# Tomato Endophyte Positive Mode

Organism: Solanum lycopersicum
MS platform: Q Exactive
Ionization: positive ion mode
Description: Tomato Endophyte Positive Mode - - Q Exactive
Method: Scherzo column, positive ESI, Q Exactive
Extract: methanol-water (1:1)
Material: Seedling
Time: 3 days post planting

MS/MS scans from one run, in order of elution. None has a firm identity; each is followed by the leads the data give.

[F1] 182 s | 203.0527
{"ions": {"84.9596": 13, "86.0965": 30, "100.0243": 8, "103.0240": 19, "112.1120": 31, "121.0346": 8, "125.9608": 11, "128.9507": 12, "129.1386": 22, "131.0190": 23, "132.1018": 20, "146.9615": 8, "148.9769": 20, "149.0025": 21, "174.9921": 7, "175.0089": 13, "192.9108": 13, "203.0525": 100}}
Unknown.

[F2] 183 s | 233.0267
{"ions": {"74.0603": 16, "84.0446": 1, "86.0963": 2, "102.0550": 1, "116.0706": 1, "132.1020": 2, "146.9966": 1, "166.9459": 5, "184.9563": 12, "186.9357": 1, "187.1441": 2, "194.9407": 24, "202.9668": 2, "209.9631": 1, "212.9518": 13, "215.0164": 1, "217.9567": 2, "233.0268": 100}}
Likely inorganic or metal-containing ion. (p = 0.80)

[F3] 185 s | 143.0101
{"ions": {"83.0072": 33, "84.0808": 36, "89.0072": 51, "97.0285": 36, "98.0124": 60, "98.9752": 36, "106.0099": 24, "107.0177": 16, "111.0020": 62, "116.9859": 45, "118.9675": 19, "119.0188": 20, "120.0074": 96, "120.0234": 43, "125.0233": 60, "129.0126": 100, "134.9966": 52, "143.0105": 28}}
Not annotated.

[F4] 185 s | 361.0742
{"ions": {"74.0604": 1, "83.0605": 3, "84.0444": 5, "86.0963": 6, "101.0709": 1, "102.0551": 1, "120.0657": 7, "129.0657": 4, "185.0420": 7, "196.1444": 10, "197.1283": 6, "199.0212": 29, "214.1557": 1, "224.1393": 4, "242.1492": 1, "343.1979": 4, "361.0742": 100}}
Losses from the precursor: C6H10O5 to 199.0212, C6H8O6 to 185.0420. Low-mass fragments fit 129.0657 C5H9N2O2+, 120.0657 C4H10NO3+, 86.0963 C5H12N+, 84.0444 C4H6NO+, 83.0605 C4H7N2+. Possible markers: 86.0963 (leucine or isoleucine immonium), 84.0444 (glutamate or glutamine fragment).

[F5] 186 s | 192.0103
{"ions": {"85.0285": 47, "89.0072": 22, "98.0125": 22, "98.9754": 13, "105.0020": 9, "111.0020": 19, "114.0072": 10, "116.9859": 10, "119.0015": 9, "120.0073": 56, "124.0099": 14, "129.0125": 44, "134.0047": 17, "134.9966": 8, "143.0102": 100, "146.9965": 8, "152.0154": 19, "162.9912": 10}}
Unknown.

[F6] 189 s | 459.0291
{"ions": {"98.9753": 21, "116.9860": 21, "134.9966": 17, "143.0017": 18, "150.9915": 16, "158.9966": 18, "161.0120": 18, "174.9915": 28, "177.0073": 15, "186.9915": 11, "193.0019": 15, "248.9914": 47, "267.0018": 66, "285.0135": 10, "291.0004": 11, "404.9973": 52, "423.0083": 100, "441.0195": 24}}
Losses from the precursor: H2O to 441.0195, 2 H2O to 423.0083, 3 H2O to 404.9973.

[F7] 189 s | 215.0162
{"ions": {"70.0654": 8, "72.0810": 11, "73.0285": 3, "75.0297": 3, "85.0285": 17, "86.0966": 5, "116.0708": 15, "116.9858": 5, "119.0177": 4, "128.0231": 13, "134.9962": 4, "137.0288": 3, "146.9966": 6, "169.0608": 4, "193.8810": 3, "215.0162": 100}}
Low-mass fragments fit 85.0285 C4H5O2+, 73.0285 C3H5O2+.

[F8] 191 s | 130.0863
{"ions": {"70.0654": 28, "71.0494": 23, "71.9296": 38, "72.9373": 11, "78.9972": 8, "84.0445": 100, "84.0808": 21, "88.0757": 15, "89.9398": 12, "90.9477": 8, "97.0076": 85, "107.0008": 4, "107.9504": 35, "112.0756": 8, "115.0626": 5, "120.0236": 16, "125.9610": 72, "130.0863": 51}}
Ion C6H12NO2+, likely [M+H]+ of C6H11NO2; structure open. Much of the strong signal is not assigned to this ion.
